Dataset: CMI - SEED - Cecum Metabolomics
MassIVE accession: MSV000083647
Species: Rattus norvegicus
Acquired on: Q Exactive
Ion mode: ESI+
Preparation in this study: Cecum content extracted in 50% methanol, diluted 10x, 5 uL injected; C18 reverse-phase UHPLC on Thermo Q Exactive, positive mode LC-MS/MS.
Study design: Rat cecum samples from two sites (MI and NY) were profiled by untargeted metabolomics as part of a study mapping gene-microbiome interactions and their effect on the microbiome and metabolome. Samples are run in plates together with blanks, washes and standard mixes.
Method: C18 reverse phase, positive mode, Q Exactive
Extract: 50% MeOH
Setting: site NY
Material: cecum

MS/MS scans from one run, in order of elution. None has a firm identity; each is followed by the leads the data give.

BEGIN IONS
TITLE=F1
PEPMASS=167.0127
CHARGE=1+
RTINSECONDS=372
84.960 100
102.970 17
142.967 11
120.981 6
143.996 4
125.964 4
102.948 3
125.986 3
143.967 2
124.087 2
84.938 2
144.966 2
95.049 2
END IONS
Reads as inorganic or metal-containing ion. Confidence 0.80.

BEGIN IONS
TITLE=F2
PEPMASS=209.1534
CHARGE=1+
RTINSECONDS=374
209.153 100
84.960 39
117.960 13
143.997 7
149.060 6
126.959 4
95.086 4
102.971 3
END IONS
Reads as inorganic or metal-containing ion. This scan alone may not settle the call. Confidence 0.78.

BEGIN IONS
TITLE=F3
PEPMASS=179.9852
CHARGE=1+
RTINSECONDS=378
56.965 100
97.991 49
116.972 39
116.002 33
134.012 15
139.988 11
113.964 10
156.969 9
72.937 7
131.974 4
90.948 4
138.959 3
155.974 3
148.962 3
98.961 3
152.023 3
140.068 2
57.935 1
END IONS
Reads as inorganic or metal-containing ion. Confidence 0.80.

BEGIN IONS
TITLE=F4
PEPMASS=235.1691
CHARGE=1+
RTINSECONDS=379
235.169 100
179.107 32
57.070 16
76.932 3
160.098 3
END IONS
Fragments: 179.107 C11H15O2+, 57.070 C4H9+. Likely formula C15H22O2 ([M+H]+, ion C15H23O2+). Confidence 0.88.
Ranked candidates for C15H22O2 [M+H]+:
3,5-Ditert-butyl-4-hydroxybenzaldehyde, CC(C)(C)c1cc(C=O)cc(C(C)(C)C)c1O: 0.32
butan-2-yl 4-tert-butylbenzoate, CCC(C)OC(=O)c1ccc(C(C)(C)C)cc1: 0.06
3,5-Di-tert-butylsalicylaldehyde, CC(C)(C)c1cc(C=O)c(O)c(C(C)(C)C)c1: 0.06
something else: 0.56

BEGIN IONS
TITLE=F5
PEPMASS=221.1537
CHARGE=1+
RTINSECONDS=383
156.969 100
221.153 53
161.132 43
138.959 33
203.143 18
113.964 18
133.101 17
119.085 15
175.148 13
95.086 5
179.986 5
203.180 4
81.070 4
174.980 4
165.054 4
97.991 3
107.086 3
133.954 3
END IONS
Tentative composition C14H21O2+.

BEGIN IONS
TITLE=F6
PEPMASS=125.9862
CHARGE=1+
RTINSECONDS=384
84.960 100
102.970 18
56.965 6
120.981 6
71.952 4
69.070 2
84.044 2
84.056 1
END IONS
Likely calcium adduct ion: CaC3H4NO2+. Confidence 0.65.

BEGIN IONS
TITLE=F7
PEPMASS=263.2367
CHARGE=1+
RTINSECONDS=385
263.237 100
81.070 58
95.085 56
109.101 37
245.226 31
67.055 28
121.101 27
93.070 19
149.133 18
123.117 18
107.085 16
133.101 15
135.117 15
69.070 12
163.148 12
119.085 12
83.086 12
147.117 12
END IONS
Composition C18H31O+; not identified further. Confidence 1.00.

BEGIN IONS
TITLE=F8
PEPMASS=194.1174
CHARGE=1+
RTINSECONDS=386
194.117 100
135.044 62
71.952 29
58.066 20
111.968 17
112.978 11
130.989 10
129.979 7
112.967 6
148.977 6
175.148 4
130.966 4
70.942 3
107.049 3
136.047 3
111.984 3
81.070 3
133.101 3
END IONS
Likely formula C11H16NO2 ([M]+, ion C11H16NO2+). Confidence 0.80.
Ranked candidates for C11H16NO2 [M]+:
(4-carboxyphenyl)methyl-trimethylazanium, C[N+](C)(C)Cc1ccc(C(=O)O)cc1: 0.48
(3-carboxyphenyl)methyl-trimethylazanium, C[N+](C)(C)Cc1cccc(C(=O)O)c1: 0.03
something else: 0.49

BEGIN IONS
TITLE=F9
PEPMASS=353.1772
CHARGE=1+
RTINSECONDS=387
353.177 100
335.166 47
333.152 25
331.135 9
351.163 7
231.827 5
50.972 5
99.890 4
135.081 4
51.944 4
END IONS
Likely formula C20H21FN4O ([M+H]+, ion C20H22FN4O+). This scan alone may not settle the call. Confidence 0.72.

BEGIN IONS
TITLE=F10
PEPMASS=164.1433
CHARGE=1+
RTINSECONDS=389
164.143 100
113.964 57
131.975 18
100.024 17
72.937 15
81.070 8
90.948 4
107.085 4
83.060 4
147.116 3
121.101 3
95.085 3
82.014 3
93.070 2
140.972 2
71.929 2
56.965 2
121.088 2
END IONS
Reads as inorganic or metal-containing ion. This scan alone may not settle the call. Confidence 0.78.

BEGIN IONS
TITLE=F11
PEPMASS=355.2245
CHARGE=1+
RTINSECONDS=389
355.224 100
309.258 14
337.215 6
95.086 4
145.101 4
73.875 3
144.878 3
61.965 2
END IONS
Tentative composition C21H32NaO3+.

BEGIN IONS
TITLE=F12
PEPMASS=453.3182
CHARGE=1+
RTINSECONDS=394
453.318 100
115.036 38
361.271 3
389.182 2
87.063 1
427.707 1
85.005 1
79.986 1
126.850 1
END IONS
Main product ions: 361.271 C21H38NaO3+, 115.036 C3H8NaO3+. Likely formula C24H46O6 ([M+Na]+, ion C24H46NaO6+). Confidence 0.70.
Ranked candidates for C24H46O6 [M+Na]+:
Sorbitan stearate, CCCCCCCCCCCCCCCCCC(=O)OCC(O)C1OCC(O)C1O: 0.33
something else: 0.67

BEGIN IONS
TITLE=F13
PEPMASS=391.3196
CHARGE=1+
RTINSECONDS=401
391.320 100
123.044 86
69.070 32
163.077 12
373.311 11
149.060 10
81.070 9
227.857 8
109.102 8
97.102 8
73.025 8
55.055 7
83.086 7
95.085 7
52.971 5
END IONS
Main product ions: 373.311 C25H41O2+, 149.060 C9H9O2+, 123.044 C7H7O2+, 109.102 C8H13+, 81.070 C6H9+, 69.070 C5H9+. Likely formula C25H42O3 ([M+H]+, ion C25H43O3+). Confidence 0.72.
Ranked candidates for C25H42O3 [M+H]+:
OCCCCCCCCC=CCCCCCCCCCc1cc(O)cc(O)c1 (in silico): 0.06
CC(=O)CCCCCCCCCCCCCCCCCc1cc(O)cc(O)c1 (in silico): 0.04
something else: 0.90

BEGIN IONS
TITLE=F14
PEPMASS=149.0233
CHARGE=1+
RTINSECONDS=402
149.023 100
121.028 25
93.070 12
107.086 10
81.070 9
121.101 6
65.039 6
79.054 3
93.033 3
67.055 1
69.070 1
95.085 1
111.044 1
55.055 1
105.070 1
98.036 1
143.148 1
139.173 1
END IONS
Assigned ions: 121.028 C7H5O2+, 65.039 C5H5+. Composition C8H5O3+; not identified further.

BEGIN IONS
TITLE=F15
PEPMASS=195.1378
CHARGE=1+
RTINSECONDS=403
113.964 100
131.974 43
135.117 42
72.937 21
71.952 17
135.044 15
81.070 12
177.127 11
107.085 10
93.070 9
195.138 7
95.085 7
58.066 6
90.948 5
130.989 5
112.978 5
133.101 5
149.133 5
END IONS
Likely formula C12H18O2 ([M+H]+, ion C12H19O2+). Some main peaks are unassigned, so the spectrum may be mixed.
